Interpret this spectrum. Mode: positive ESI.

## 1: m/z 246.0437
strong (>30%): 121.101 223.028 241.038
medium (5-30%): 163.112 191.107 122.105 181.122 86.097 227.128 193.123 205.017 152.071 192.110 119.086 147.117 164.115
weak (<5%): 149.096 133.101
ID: By mass alone: 152.071 C8H10NO2+. RT = 157 s
